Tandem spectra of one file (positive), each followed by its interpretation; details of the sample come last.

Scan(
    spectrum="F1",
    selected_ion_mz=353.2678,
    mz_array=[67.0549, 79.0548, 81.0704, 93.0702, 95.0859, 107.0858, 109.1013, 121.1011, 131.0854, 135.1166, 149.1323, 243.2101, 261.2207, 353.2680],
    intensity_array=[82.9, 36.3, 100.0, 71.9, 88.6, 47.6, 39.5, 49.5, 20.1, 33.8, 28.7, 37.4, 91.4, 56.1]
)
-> Tentatively the lipid MG 18:3 (C21H36O4, [M+H]+). Confidence 0.57. Collision energy 27.5.
Assigned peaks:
- 67.0549 C5H7+
- 79.0548 C6H7+
- 81.0704 C6H9+
- 93.0702 C7H9+
- 95.0859 C7H11+
- 107.0858 C8H11+
- 109.1013 C8H13+
- 121.1011 C9H13+
- 131.0854 C10H11+
- 135.1166 C10H15+
- 149.1323 C11H17+
- 243.2101 C18H27+ (C3H10O4 lost)
- 261.2207 C18H29O+ (C3H8O3 lost)
- 353.2680 precursor

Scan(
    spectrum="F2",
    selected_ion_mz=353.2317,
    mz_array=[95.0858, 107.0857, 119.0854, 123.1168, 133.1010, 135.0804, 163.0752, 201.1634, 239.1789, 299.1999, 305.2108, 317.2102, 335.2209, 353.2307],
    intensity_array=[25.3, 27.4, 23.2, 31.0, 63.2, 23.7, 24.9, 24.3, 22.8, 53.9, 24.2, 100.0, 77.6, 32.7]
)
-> Ion C20H33O5+, likely [M+H]+ of C20H32O5; structure open. Confidence 0.82. Collision energy 27.5.
Assigned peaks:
- 95.0858 C7H11+
- 107.0857 C8H11+
- 119.0854 C9H11+
- 123.1168 C9H15+
- 133.1010 C10H13+
- 135.0804 C9H11O+
- 163.0752 C10H11O2+ (C10H22O3 lost)
- 201.1634 C15H21+ (C5H12O5 lost)
- 239.1789 C18H23+ (C2H10O5 lost)
- 299.1999 C20H27O2+ (3 H2O lost)
- 305.2108 C19H29O3+ (CH4O2 lost)
- 317.2102 C20H29O3+ (2 H2O lost)
- 335.2209 C20H31O4+ (H2O lost)
- 353.2307 precursor

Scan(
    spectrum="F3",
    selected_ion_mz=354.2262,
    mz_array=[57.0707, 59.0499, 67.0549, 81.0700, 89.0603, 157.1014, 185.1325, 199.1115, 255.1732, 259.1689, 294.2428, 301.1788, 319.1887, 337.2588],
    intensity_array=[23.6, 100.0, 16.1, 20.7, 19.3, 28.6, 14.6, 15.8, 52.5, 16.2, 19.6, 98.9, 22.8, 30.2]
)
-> Neutral losses: H2O + NH3 to 319.1887. Low-mass fragments fit 157.1014 C12H13+, 89.0603 C4H9O2+, 81.0700 C6H9+, 67.0549 C5H7+, 59.0499 C3H7O+. Possible markers: 89.0603 (polyethylene glycol unit). Collision energy 27.5.

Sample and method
Source given for the study: Oryza sativa
MS platform: Q Exactive
Project: Reference metabolome of Oryza sativa, several tissues, redundant spectra removed
